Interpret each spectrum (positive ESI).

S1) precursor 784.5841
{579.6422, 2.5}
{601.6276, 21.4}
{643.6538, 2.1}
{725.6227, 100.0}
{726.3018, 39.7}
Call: Ion formula probably C42H84NNaO8P+. This scan alone may not settle the call. Much of the strong signal is not assigned to this ion. Retention 22.1 min.

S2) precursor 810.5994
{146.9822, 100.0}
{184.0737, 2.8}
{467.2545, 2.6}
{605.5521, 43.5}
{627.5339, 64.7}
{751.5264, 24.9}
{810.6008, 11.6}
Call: Composition C44H86NNaO8P+; not identified further. This scan alone may not settle the call. (p = 0.92). Retention 22.1 min.
Peaks:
- 146.9822: C2H5NaO4P+
- 605.5521: C39H73O4+
- 627.5339: C39H72NaO4+
- 751.5264: C41H77NaO8P+ (C3H9N lost)
- 810.6008: C44H86NNaO8P+ precursor

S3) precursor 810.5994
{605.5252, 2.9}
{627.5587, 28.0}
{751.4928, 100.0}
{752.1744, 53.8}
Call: Composition C44H86NNaO8P+; not identified further. This scan alone may not settle the call. Much of the strong signal is not assigned to this ion. Retention 22.1 min.

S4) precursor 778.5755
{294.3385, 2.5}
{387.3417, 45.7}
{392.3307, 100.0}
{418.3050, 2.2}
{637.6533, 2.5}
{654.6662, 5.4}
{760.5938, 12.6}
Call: Tentatively the lipid PE 40:4 (C45H82NO8P, [M+H-H2O]+). This scan alone may not settle the call. (p = 0.70). Retention 22.2 min.
Peaks:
- 392.3307: C21H47NO3P+

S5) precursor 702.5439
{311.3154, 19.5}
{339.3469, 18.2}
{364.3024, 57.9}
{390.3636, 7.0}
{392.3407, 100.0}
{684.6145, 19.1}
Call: Composition C39H77NO7P+; not identified further. This scan alone may not settle the call. Retention 22.2 min.

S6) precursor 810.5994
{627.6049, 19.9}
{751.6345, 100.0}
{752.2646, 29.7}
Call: Ion formula probably C44H86NNaO8P+. This scan alone may not settle the call. Retention 22.3 min.

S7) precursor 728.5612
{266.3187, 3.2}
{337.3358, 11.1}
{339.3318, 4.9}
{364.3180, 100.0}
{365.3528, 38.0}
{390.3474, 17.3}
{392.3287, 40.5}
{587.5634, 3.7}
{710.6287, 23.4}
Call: Ion formula probably C41H79NO7P+. This scan alone may not settle the call. Retention 22.4 min.

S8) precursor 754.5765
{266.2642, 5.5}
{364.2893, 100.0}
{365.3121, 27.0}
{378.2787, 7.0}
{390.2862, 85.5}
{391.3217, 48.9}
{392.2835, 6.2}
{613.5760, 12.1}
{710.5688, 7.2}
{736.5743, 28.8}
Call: Ion formula probably C43H81NO7P+. Retention 22.4 min.

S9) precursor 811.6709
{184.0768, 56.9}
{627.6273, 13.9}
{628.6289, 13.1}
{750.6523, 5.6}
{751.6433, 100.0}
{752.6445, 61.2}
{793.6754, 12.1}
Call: Composition C47H92N2O6P+; not identified further. Class: Sphingolipids. This scan alone may not settle the call. (p = 0.93). Retention 22.5 min.
Peaks:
- 184.0768: C12H10NO+
- 750.6523: C46H89NO4P+ (CH3NO2 lost)

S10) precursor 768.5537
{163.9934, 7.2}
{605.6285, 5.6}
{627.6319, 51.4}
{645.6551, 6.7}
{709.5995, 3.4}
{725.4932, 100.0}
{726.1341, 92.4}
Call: Composition C41H80NNaO8P+; not identified further. This scan alone may not settle the call. Much of the strong signal is not assigned to this ion. Retention 22.5 min.

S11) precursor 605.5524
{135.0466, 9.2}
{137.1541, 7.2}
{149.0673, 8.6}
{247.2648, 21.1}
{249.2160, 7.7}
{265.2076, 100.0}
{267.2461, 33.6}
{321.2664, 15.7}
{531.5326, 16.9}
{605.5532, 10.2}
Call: Ion formula probably C39H73O4+. This scan alone may not settle the call. Much of the strong signal is not assigned to this ion. Retention 22.5 min.

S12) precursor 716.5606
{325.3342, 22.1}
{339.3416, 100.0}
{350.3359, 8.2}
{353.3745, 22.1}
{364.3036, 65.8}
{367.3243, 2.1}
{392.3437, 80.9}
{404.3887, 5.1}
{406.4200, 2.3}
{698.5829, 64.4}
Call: Composition C40H79NO7P+; not identified further. This scan alone may not settle the call. Retention 22.6 min.

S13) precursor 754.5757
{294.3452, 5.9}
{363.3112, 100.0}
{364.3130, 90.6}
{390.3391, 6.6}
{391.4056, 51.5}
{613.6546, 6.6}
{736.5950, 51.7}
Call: Composition C43H81NO7P+; not identified further. This scan alone may not settle the call. Retention 22.6 min.

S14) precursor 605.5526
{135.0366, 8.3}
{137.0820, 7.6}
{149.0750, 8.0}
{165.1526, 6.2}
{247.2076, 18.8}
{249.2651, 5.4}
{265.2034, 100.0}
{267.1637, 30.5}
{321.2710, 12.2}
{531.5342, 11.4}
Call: Ion formula probably C39H73O4+. This scan alone may not settle the call. Much of the strong signal is not assigned to this ion. Retention 22.6 min.

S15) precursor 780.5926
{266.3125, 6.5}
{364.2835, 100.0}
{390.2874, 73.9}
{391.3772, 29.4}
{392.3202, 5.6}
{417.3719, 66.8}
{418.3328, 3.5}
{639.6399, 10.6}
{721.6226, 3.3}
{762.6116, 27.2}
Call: Ion formula probably C45H83NO7P+. Retention 22.7 min.

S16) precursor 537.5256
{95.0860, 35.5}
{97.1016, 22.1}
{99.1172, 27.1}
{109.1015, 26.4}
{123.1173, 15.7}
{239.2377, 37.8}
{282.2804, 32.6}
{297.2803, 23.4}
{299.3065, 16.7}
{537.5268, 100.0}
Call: Low-mass fragments fit 123.1173 C9H15+, 109.1015 C8H13+, 99.1172 C7H15+, 97.1016 C7H13+, 95.0860 C7H11+. Retention 22.7 min.

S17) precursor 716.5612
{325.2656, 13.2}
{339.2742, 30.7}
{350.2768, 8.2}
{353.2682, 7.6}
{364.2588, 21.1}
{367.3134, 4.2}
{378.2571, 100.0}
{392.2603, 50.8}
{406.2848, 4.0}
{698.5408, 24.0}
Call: Composition C40H79NO7P+; not identified further. This scan alone may not settle the call. Retention 22.7 min.

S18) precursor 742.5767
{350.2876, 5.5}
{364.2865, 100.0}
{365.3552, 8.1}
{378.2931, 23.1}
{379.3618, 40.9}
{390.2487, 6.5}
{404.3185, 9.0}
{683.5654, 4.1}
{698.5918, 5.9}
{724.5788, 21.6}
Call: Ion formula probably C42H81NO7P+. This scan alone may not settle the call. (p = 0.84). Retention 22.8 min.
Peaks:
- 364.2865: C22H38NO3+
- 404.3185: C25H42NO3+

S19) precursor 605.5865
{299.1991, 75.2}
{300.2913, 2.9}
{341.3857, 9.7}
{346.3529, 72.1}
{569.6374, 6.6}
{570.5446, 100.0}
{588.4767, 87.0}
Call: Likely inorganic or metal-containing ion. This scan alone may not settle the call. (p = 0.78). Retention 22.8 min.

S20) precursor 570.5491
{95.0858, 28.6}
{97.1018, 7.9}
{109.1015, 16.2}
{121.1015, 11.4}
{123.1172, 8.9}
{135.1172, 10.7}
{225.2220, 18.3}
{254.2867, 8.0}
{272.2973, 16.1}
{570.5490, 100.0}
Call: Low-mass fragments fit 135.1172 C10H15+, 123.1172 C9H15+, 121.1015 C9H13+, 109.1015 C8H13+, 97.1018 C7H13+, 95.0858 C7H11+. Retention 22.8 min.

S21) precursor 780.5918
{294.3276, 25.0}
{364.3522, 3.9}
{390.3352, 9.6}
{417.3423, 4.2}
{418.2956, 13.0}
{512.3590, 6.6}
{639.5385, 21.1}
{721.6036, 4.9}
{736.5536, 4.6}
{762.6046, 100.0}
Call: Ion formula probably C45H83NO7P+. Much of the strong signal is not assigned to this ion. Retention 22.9 min.

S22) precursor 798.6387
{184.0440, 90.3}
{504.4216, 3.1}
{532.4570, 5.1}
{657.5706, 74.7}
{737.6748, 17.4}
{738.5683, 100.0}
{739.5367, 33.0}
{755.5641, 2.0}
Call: Composition C46H89NO7P+; not identified further. Class: Glycerophospholipids. This scan alone may not settle the call. (p = 0.90). Retention 22.9 min.
Peaks:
- 657.5706: C42H75NO4+•

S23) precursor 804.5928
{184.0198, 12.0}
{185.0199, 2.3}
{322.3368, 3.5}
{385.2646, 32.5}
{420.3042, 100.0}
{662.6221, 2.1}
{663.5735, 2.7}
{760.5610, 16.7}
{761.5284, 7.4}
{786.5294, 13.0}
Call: Composition C47H83NO7P+; not identified further. Class: Glycerophospholipids. This scan alone may not settle the call. (p = 0.97). Retention 23.0 min.

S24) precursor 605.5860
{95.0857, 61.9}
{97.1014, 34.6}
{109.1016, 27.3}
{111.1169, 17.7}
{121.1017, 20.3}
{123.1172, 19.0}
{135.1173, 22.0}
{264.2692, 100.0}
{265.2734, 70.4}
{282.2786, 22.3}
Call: Low-mass fragments fit 135.1173 C10H15+, 123.1172 C9H15+, 121.1017 C9H13+, 111.1169 C8H15+, 109.1016 C8H13+, 97.1014 C7H13+, 95.0857 C7H11+. Retention 23.0 min.

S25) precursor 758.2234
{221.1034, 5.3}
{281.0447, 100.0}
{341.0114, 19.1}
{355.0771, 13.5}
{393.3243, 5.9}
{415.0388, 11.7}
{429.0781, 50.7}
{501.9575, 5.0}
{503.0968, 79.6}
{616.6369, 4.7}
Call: Likely siloxane background ion. This scan alone may not settle the call. (p = 0.93). Retention 23.0 min.

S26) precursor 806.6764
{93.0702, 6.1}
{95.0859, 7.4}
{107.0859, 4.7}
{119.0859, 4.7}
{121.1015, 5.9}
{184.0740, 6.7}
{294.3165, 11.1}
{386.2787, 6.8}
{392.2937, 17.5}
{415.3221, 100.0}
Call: Low-mass fragments fit 121.1015 C9H13+, 95.0859 C7H11+, 93.0702 C7H9+. Retention 23.0 min.

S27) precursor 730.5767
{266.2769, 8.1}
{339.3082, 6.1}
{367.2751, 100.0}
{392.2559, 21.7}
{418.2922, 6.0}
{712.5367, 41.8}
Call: Ion formula probably C41H81NO7P+. This scan alone may not settle the call. Retention 23.0 min.

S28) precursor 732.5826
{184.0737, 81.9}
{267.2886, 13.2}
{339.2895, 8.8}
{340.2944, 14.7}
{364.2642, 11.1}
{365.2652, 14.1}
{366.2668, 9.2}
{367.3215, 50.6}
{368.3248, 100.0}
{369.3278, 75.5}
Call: Ion formula probably C41H81NO7P+. The selected precursor is its M+2 isotope peak. (p = 0.83). Retention 23.1 min.

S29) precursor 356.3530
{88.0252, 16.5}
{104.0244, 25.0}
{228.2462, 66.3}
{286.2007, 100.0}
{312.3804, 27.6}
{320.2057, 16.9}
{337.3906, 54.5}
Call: Composition C22H46NO2+; not identified further. Retention 23.1 min.

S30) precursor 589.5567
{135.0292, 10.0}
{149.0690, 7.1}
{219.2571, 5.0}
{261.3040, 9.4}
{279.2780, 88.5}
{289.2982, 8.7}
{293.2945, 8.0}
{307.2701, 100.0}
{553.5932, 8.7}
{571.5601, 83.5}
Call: Composition C39H73O3+; not identified further. This scan alone may not settle the call. Much of the strong signal is not assigned to this ion. Retention 23.1 min.

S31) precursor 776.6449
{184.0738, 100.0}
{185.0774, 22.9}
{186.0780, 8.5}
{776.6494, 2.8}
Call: Likely the lipid PC O-36:1 (C44H88NO7P, [M+H]+). The selected precursor is its M+2 isotope peak. (p = 0.77). Retention 23.2 min.

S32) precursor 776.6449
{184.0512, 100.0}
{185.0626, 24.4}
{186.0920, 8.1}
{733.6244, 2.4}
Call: Ion formula probably C44H89NO7P+. The selected precursor is its M+2 isotope peak. Retention 23.2 min.

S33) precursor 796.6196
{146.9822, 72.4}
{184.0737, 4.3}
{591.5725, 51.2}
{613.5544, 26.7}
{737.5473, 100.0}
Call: Ion formula probably C44H88NNaO7P+. Class: Glycerophospholipids. (p = 0.80). Retention 23.2 min.
Peaks:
- 146.9822: C2H5NaO4P+
- 591.5725: C39H75O3+
- 613.5544: C39H74NaO3+
- 737.5473: C41H79NaO7P+ (C3H9N lost)

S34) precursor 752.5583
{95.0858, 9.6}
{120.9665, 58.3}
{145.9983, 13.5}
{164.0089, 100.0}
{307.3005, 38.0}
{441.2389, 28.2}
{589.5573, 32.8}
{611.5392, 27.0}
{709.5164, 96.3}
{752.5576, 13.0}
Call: C41H80NNaO7P+; most likely C41H80NO7P as [M+Na]+. No structure assigned. Class: Glycerophospholipids. This scan alone may not settle the call. (p = 0.78). Retention 23.2 min.
Peaks:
- 95.0858: C7H11+
- 145.9983: C2H6NNaO3P+
- 164.0089: C2H8NNaO4P+
- 307.3005: C21H39O+
- 441.2389: C21H39NaO6P+
- 589.5573: C39H73O3+
- 611.5392: C39H72NaO3+
- 709.5164: C39H75NaO7P+ (C2H5N lost)
- 752.5576: C41H80NNaO7P+ precursor

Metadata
Species: Homo sapiens
MS platform: LTQ Orbitrap Velos
Preparation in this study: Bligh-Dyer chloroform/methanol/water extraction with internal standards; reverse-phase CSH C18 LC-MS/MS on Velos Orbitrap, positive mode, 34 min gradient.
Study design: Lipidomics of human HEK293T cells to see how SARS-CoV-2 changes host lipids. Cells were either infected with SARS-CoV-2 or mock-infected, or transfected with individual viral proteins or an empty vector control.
Material: cells
Time: 48 h
Strain: HEK293T
Treatment: viral protein orf9c plasmid
Title: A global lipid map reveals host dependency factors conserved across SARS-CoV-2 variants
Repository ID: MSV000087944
